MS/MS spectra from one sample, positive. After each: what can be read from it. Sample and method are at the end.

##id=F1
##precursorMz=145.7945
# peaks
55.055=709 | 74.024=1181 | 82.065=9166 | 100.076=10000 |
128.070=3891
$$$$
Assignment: Not annotated. tR 1.2 min.

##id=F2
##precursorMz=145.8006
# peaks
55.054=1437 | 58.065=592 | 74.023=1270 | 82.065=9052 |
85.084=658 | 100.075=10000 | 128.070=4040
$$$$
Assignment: Not annotated. tR 1.3 min.

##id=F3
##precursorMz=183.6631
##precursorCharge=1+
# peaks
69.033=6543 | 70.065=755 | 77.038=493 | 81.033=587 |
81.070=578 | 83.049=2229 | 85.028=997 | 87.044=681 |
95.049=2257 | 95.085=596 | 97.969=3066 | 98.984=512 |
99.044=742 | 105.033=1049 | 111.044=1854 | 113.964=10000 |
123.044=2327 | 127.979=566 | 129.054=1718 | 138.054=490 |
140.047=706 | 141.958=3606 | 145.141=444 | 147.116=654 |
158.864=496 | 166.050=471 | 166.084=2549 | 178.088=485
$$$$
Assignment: Unassigned. tR 1.3 min.

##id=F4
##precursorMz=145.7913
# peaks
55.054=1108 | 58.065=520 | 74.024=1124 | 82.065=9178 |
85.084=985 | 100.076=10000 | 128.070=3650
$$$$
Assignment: Unknown. tR 1.3 min.

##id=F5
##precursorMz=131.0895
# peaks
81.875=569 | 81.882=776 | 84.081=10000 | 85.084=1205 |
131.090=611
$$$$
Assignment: Tentatively Pipecolic acid, O=C(O)C1CCCCN1 (C6H11NO2, [M+H]+). What was isolated is the M+1 isotope of that ion. tR 1.3 min.

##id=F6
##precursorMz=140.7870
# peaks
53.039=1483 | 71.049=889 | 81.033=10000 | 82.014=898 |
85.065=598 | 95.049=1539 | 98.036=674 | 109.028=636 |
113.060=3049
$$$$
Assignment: Unassigned. tR 1.3 min.

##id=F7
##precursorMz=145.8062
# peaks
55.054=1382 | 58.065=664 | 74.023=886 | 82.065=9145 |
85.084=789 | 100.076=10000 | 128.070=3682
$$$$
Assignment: Not annotated. tR 1.3 min.

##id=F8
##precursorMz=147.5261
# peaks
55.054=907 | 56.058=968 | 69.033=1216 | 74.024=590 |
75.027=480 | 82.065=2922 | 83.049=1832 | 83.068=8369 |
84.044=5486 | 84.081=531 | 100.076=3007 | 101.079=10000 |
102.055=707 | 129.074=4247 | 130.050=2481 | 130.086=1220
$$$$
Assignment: No annotation. tR 1.3 min.

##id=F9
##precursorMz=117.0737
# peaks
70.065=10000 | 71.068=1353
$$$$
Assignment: Tentatively Proline, O=C(O)C1CCCN1 (C5H9NO2, [M+H]+). What was isolated is the M+1 isotope of that ion. tR 1.3 min.

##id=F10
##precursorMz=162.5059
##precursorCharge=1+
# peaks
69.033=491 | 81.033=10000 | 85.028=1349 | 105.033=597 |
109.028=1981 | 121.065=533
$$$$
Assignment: No confident match or formula. tR 1.3 min.

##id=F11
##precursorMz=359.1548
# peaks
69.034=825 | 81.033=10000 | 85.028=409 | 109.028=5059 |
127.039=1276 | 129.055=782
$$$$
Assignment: Ranked ion formulas (unconfirmed): C13H27O11+ 0.73. If right, neutral C13H26O11, [M+H]+. If C13H27O11+: main product ions: 129.055 C6H9O3+, 127.039 C6H7O3+, 109.028 C6H5O2+, 85.028 C4H5O2+, 81.033 C5H5O+, 69.034 C4H5O+. tR 1.4 min.

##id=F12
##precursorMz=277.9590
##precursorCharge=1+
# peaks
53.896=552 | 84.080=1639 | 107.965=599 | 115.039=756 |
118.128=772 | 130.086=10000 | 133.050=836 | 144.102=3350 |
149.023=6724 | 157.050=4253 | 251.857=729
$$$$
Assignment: No annotation. tR 1.4 min.

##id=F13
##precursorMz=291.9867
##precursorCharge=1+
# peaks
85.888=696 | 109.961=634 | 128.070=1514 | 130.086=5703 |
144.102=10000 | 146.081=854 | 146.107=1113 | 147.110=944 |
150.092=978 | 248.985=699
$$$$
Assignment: No annotation. tR 1.4 min.

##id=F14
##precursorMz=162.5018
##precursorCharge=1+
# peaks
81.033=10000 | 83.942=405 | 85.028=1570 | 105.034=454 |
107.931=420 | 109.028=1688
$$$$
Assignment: Unknown. tR 1.4 min.

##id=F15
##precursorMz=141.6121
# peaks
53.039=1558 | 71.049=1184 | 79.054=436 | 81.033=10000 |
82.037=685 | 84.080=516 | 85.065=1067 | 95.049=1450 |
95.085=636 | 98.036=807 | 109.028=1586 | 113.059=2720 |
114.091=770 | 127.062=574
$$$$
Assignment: Not annotated. tR 1.4 min.

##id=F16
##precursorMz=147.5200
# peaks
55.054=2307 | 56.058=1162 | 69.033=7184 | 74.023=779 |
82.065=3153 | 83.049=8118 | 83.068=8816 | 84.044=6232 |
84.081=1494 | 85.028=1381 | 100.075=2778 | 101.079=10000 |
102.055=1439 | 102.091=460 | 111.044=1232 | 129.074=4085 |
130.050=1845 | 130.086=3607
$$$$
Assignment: Unknown. tR 1.4 min.

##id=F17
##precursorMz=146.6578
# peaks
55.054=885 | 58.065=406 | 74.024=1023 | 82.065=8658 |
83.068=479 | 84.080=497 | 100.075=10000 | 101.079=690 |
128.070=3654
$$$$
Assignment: Unknown. tR 1.4 min.

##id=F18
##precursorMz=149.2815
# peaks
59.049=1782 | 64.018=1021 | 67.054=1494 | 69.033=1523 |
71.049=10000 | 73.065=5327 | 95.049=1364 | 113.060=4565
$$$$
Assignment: No annotation. tR 1.4 min.

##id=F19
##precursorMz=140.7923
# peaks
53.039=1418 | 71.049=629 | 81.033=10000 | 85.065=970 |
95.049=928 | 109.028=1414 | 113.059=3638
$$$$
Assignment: Unknown. tR 1.4 min.

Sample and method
Organisms in the study include: Aspergillaceae sp., Meruliaceae sp.
MS platform: Q Exactive Plus
Extract: 50/50 methanol/water
Material: unwetted wood shavings
Data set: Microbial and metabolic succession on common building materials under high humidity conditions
